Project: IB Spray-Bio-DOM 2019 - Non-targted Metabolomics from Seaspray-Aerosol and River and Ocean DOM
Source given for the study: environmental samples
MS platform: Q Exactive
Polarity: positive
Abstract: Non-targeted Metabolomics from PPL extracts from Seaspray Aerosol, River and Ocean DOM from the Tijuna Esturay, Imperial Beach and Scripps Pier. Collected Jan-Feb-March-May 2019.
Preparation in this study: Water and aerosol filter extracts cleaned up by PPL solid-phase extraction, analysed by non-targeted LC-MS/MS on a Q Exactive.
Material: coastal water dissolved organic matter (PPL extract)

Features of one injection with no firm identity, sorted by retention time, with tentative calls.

{"id": "F1", "parentMz": 498.3645, "rtS": 481, "masses": [87.044,87.081,97.065,99.081,115.076,117.091,173.118,175.133,229.143,233.175], "heights": [3,3,25,3,100,26,4,11,10,4], "annotation": ["","","C6H9O+","","C6H11O2+","C6H13O2+","C9H17O3+","C9H19O3+","C12H21O4+","C12H25O4+"]}
Call: Likely formula C24H48O9 ([M+NH4]+, ion C24H52NO9+).

{"id": "F2", "z": "1+", "parentMz": 450.2706, "rtS": 481, "masses": [97.101,107.086,125.096,135.081,171.102,189.113,227.128,245.139,397.225,415.234], "heights": [26,12,45,10,9,52,100,43,22,65], "annotation": ["C7H13+","C8H11+","C8H13O+","C9H11O+","C9H15O3+","C9H17O4+","C12H19O4+","C12H21O5+","","C21H35O8+ (H2O + NH3 lost)"]}
Call: Ion formula probably C21H40NO9+.

{"id": "F3", "parentMz": 268.2025, "rtS": 482, "masses": [83.049,142.098,145.101,173.097,177.092,186.160,205.123,233.118,251.128,268.204], "heights": [40,37,4,6,3,100,5,13,3,18], "annotation": ["C5H7O+","C6H12N3O+","","","","C9H20N3O+ (C5H6O lost)","","","","precursor"]}
Call: Ion formula probably C14H26N3O2+.

{"id": "F4", "z": "1+", "parentMz": 444.2131, "rtS": 486, "masses": [100.039,135.081,147.081,161.096,173.096,234.113,427.187], "heights": [4,6,4,7,20,100,26], "annotation": ["","C9H11O+","","C11H13O+","C12H13O+","C13H16NO3+","C23H27N2O6+ (NH3 lost)"]}
Call: [M+NH4]+ of C23H26N2O6, probably CC(C)(c1ccc(OCC2CNC(=O)O2)cc1)c1ccc(OCC2CNC(=O)O2)cc1. Class: Benzene and substituted derivatives.
Structure candidates for C23H26N2O6 [M+NH4]+, most likely first: CC(C)(c1ccc(OCC2CNC(=O)O2)cc1)c1ccc(OCC2CNC(=O)O2)cc1: 0.73; none of these: 0.27

{"id": "F5", "z": "1+", "parentMz": 577.3860, "rtS": 487, "masses": [93.070,109.065,170.155,177.091,437.300,447.296,505.299,541.366,559.375,577.386], "heights": [4,4,8,5,10,6,14,5,27,100], "annotation": ["C7H9+","C7H9O+","C10H20NO+","C11H13O2+","","","","C32H49N2O5+ (2 H2O lost)","C32H51N2O6+ (H2O lost)","precursor"]}
Call: Ion formula probably C32H53N2O7+.

{"id": "F6", "z": "1+", "parentMz": 346.2050, "rtS": 488, "masses": [107.049,135.081,136.084,173.096,174.100,176.074,194.085,234.113,235.116,346.205], "heights": [6,100,82,6,8,15,9,27,54,9], "annotation": ["C7H7O+","C9H11O+","","C12H13O+","","C7H14NO2S+","C7H16NO3S+","","C14H19OS+","precursor"]}
Call: Ion formula probably C17H32NO4S+. A better scan would help confirm this.

{"id": "F7", "parentMz": 343.1889, "rtS": 489, "masses": [83.086,89.060,98.984,101.096,125.000,143.011,187.037,199.073,243.100,343.190], "heights": [49,13,90,62,34,87,9,30,100,19], "annotation": ["C6H11+","C4H9O2+","H4O4P+","C6H13O+","C2H6O4P+","C2H8O5P+","C4H12O6P+","C6H16O5P+","C8H20O6P+","precursor"]}
Call: Tentatively bis(2-butoxyethyl) 2-hydroxyethyl phosphate, CCCCOCCOP(=O)(OCCO)OCCOCCCC (C14H31O7P, [M+H]+). Class: Organic phosphoric acids and derivatives.
Structure candidates for C14H31O7P [M+H]+, most likely first: bis(2-butoxyethyl) 2-hydroxyethyl phosphate, CCCCOCCOP(=O)(OCCO)OCCOCCCC: 0.62; CCCCOCCOCCOP(=O)(O)OCCOCCCC (in silico): 0.05; none of these: 0.33

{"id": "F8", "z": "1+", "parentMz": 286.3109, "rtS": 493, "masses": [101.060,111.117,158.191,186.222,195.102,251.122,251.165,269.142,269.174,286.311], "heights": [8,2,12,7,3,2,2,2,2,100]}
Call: Ion formula probably C18H40NO+. The call may need more than this one scan.

{"id": "F9", "parentMz": 303.1597, "rtS": 496, "masses": [85.029,135.081,212.137,243.138,254.147,257.154,261.149,285.150,285.186,303.160], "heights": [22,24,25,32,43,34,25,40,32,100], "annotation": ["C4H5O2+","C9H11O+","","C16H19O2+ (C2H4O2 lost)","","C17H21O2+ (CH2O2 lost)","C16H21O3+ (C2H2O lost)","C18H21O3+ (H2O lost)","","precursor"]}
Call: Composition C18H23O4+; not identified further.

{"id": "F10", "z": "1+", "parentMz": 283.1909, "rtS": 499, "masses": [91.054,98.984,121.101,123.081,145.101,147.117,187.149,205.159,223.170,265.086], "heights": [35,31,72,24,27,100,18,49,71,21], "annotation": ["C7H7+","","C9H13+","C8H11O+","C11H13+","C11H15+","C14H19+ (C2H8O4 lost)","C14H21O+ (C2H6O3 lost)","C14H23O2+ (C2H4O2 lost)",""]}
Call: Likely formula C16H26O4 ([M+H]+, ion C16H27O4+).

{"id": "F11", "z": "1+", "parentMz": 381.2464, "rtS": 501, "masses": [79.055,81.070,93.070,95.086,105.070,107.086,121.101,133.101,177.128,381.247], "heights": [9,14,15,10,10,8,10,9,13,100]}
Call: Candidate ion formulas, none certain: C22H37O3S+, score 0.56. If C22H37O3S+: fragment formulas: 177.128 C12H17O+, 133.101 C10H13+, 121.101 C9H13+, 107.086 C8H11+, 105.070 C8H9+, 95.086 C7H11+, 93.070 C7H9+, 81.070 C6H9+, 79.055 C6H7+.

{"id": "F12", "z": "1+", "parentMz": 541.3956, "rtS": 502, "masses": [81.070,89.060,97.065,99.081,101.096,115.076,117.091,139.112,175.133,233.175], "heights": [3,4,4,7,5,17,100,3,33,8], "annotation": ["","","C6H9O+","C6H11O+","C6H13O+","C6H11O2+","C6H13O2+","","C9H19O3+","C12H25O4+"]}
Call: Tentatively PPG (9), CC(O)COC(C)COC(C)COC(C)COC(C)COC(C)COC(C)COC(C)COC(C)CO (C27H56O10, [M+H]+). Class: Organooxygen compounds.
Structure candidates for C27H56O10 [M+H]+, most likely first: PPG (9), CC(O)COC(C)COC(C)COC(C)COC(C)COC(C)COC(C)COC(C)COC(C)CO: 0.67; none of these: 0.33

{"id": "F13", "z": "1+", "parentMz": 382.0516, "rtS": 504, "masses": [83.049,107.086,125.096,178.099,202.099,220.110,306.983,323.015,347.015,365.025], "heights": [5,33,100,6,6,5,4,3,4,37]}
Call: Losses from the precursor: NH3 to 365.025. By mass alone: 125.096 C8H13O+, 107.086 C8H11+, 83.049 C5H7O+. Candidate ion formulas, none certain: C17H17ClNO5S+, score 0.08.

{"id": "F14", "z": "1+", "parentMz": 359.3273, "rtS": 505, "masses": [81.070,95.086,109.101,133.065,133.101,151.076,161.096,240.233,341.212,359.327], "heights": [3,4,4,3,4,4,3,100,8,9], "annotation": ["","C7H11+","","","C10H13+","","","C15H30NO+","","precursor"]}
Call: Tentatively CCCCCCCCCCCC(=O)NCCC[N+](C)(C)CC(O)CO or a related isomer (C20H43N2O3, [M]+). Class: Fatty Acyls.
Structure candidates for C20H43N2O3 [M]+, most likely first: CCCCCCCCCCCC(=O)NCCC[N+](C)(C)CC(O)CO: 0.52; none of these: 0.48

{"id": "F15", "z": "1+", "parentMz": 377.1966, "rtS": 505, "masses": [107.086,119.086,133.101,157.101,299.165,327.160,331.192,341.176,359.191,377.197], "heights": [33,37,34,36,47,30,30,57,65,100], "annotation": ["C8H11+","C9H11+","C10H13+","C12H13+","C19H23O3+ (C2H6O3 lost)","C20H23O4+ (CH6O2 lost)","C20H27O4+ (CH2O2 lost)","C21H25O4+ (2 H2O lost)","","precursor"]}
Call: Likely formula C21H28O6 ([M+H]+, ion C21H29O6+). Class: Prenol lipids.

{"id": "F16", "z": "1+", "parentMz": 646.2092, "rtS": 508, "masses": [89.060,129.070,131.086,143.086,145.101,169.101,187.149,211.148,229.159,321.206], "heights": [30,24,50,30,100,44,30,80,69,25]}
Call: By mass alone: 169.101 C13H13+, 145.101 C11H13+, 143.086 C11H11+, 131.086 C10H11+, 129.070 C10H9+, 89.060 C4H9O2+. Often a marker: 89.060 (polyethylene glycol unit); isomers are possible. Candidate ion formulas, none certain: C38H32NO9+, score 0.18.

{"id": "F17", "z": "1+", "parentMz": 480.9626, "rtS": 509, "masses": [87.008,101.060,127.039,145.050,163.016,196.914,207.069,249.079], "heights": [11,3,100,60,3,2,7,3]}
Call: By mass alone: 145.050 C6H9O4+, 127.039 C6H7O3+, 87.008 C3H3O3+.

{"id": "F18", "z": "1+", "parentMz": 311.1857, "rtS": 509, "masses": [107.086,121.101,139.112,167.107,209.117,219.102,237.112,265.180,293.175,311.190], "heights": [8,9,9,48,33,8,26,100,96,15], "annotation": ["C8H11+","C9H13+","C9H15O+","C10H15O2+","C12H17O3+","","C13H17O4+ (C4H10O lost)","C16H25O3+ (CH2O2 lost)","C17H25O4+ (H2O lost)","precursor"]}
Call: Composition C17H27O5+; not identified further. A better scan would help confirm this.

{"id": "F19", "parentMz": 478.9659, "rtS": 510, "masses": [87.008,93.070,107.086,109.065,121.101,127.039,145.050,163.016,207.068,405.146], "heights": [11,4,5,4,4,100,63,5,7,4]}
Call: By mass alone: 145.050 C6H9O4+, 127.039 C6H7O3+, 87.008 C3H3O3+.

{"id": "F20", "z": "1+", "parentMz": 558.4222, "rtS": 512, "masses": [99.081,101.096,115.076,117.055,117.091,175.133,184.074,233.175,291.217,541.396], "heights": [7,7,22,9,100,44,6,18,4,4], "annotation": ["C6H11O+","C6H13O+","C6H11O2+","C5H9O3+","C6H13O2+","C9H19O3+","","C12H25O4+","C15H31O5+",""]}
Call: Tentatively PPG (9), CC(O)COC(C)COC(C)COC(C)COC(C)COC(C)COC(C)COC(C)COC(C)CO (C27H56O10, [M+NH4]+). Class: Organooxygen compounds.
Structure candidates for C27H56O10 [M+NH4]+, most likely first: PPG (9), CC(O)COC(C)COC(C)COC(C)COC(C)COC(C)COC(C)COC(C)COC(C)CO: 0.67; none of these: 0.33

{"id": "F21", "z": "1+", "parentMz": 645.4946, "rtS": 518, "masses": [81.070,93.070,95.086,105.070,107.086,109.101,121.101,133.102,135.117,519.420], "heights": [89,47,100,52,50,57,91,49,73,47], "annotation": ["C6H9+","C7H9+","C7H11+","C8H9+","C8H11+","C8H13+","C9H13+","C10H13+","C10H15+",""]}
Call: Ion formula probably C36H69O9+. This ion alone may not settle the call.

{"id": "F22", "z": "1+", "parentMz": 627.4840, "rtS": 519, "masses": [81.070,95.086,105.070,107.086,109.102,121.102,131.086,133.101,135.117,609.445], "heights": [90,100,51,58,61,85,47,50,54,49], "annotation": ["C6H9+","C7H11+","C8H9+","C8H11+","C8H13+","C9H13+","C10H11+","C10H13+","C10H15+",""]}
Call: Likely formula C36H66O8 ([M+H]+, ion C36H67O8+).

{"id": "F23", "z": "1+", "parentMz": 473.2520, "rtS": 521, "masses": [98.984,117.055,155.011,173.021,197.021,253.048,283.228,301.238], "heights": [8,100,13,5,5,7,6,27], "annotation": ["H4O4P+","C5H9O3+","C3H8O5P+","C3H10O6P+","C5H10O6P+","C8H14O7P+","C17H31O3+","C17H33O4+"]}
Call: A weak lead: LPG 14:0;O, C20H41O10P, [M+H]+.

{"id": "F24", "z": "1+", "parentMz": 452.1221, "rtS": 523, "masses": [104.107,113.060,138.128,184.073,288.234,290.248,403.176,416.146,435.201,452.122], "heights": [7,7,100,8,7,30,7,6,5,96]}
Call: By mass alone: 138.128 C9H16N+, 113.060 C6H9O2+, 104.107 C5H14NO+.

{"id": "F25", "z": "1+", "parentMz": 318.2798, "rtS": 527, "masses": [85.101,91.054,113.096,177.091,183.175,209.117,226.217,237.112,301.180,318.280], "heights": [3,47,6,2,7,2,28,2,1,100], "annotation": ["C6H13+","C7H7+","C7H13O+","","C12H23O+","","C14H28NO+ (C7H8 lost)","","","precursor"]}
Call: Likely formula C21H36NO ([M]+, ion C21H36NO+). Class: Benzene and substituted derivatives.
Structure candidates for C21H36NO [M]+, most likely first: CCCCCCC(=O)CCCCC[N+](C)(C)Cc1ccccc1 (in silico): 0.18; none of these: 0.82

{"id": "F26", "parentMz": 393.1919, "rtS": 528, "masses": [95.086,107.086,145.102,149.024,150.027,151.028,301.144,315.160,361.166,393.191], "heights": [52,60,49,100,89,53,50,47,49,92], "annotation": ["C7H11+","C8H11+","C11H13+","C8H5O3+","","","C18H21O4+ (C3H8O3 lost)","C19H23O4+ (C2H6O3 lost)","C20H25O6+ (CH4O lost)","precursor"]}
Call: Likely formula C21H28O7 ([M+H]+, ion C21H29O7+).

{"id": "F27", "parentMz": 329.1753, "rtS": 528, "masses": [95.086,105.070,119.086,157.101,177.035,241.134,255.953,283.170,311.165,329.176], "heights": [22,21,21,21,27,41,65,29,48,100], "annotation": ["C7H11+","C8H9+","C9H11+","C12H13+","","","","C19H23O2+ (CH2O2 lost)","C20H23O3+ (H2O lost)","precursor"]}
Call: Composition C20H25O4+; not identified further.

{"id": "F28", "z": "1+", "parentMz": 249.1490, "rtS": 531, "masses": [119.086,121.101,147.117,189.091,189.128,203.144,207.138,217.087,231.138,249.149], "heights": [15,13,17,14,21,13,24,36,18,100], "annotation": ["C9H11+","C9H13+","C11H15+","C12H13O2+ (C3H8O lost)","C13H17O+ (C2H4O2 lost)","C14H19O+ (CH2O2 lost)","C13H19O2+ (C2H2O lost)","","C15H19O2+ (H2O lost)","precursor"]}
Call: Likely formula C15H20O3 ([M+H]+, ion C15H21O3+).

{"id": "F29", "z": "1+", "parentMz": 317.1753, "rtS": 534, "masses": [105.070,145.101,157.101,164.071,243.139,257.154,271.170,299.165,299.201,317.175], "heights": [20,20,21,29,26,21,24,35,24,100], "annotation": ["C8H9+","C11H13+","C12H13+","","C16H19O2+ (C3H6O2 lost)","C17H21O2+ (C2H4O2 lost)","C18H23O2+ (CH2O2 lost)","C19H23O3+ (H2O lost)","","precursor"]}
Call: Ion formula probably C19H25O4+.

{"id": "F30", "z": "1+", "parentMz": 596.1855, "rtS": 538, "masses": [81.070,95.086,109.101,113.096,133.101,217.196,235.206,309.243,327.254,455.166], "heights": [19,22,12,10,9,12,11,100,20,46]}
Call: Losses from the precursor: C2H8NO4P to 455.166. By mass alone: 133.101 C10H13+, 113.096 C7H13O+, 109.101 C8H13+, 95.086 C7H11+, 81.070 C6H9+.

{"id": "F31", "z": "1+", "parentMz": 349.2016, "rtS": 540, "masses": [91.054,92.058,95.086,107.086,109.102,119.086,145.101,257.267,331.192,349.201], "heights": [75,23,22,22,22,24,23,34,32,100], "annotation": ["C7H7+","","C7H11+","C8H11+","C8H13+","C9H11+","C11H13+","","","precursor"]}
Call: Likely formula C20H28O5 ([M+H]+, ion C20H29O5+).

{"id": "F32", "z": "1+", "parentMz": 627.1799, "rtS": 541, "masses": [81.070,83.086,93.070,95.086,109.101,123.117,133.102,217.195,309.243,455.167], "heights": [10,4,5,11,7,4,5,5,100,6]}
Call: By mass alone: 133.102 C10H13+, 109.101 C8H13+, 95.086 C7H11+, 81.070 C6H9+.

{"id": "F33", "z": "1+", "parentMz": 415.2466, "rtS": 543, "masses": [83.086,98.984,101.096,143.011,163.112,199.074,243.100,297.147,299.163,397.243], "heights": [40,40,48,77,41,100,91,53,32,44], "annotation": ["C6H11+","H4O4P+","C6H13O+","C2H8O5P+","C11H15O+","C6H16O5P+","C8H20O6P+","C12H26O6P+","C12H28O6P+",""]}
Call: Likely bis(2-butoxyethyl) 2-(3-hydroxybutoxy)ethyl phosphate, CCCCOCCOP(=O)(OCCOCCCC)OCCOCCC(C)O or a close isomer (C18H39O8P, [M+H]+).

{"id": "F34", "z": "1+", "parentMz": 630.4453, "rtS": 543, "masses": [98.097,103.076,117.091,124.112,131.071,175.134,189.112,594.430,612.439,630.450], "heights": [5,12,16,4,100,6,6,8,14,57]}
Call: By mass alone: 131.071 C6H11O3+, 117.091 C6H13O2+, 103.076 C5H11O2+, 98.097 C6H12N+.
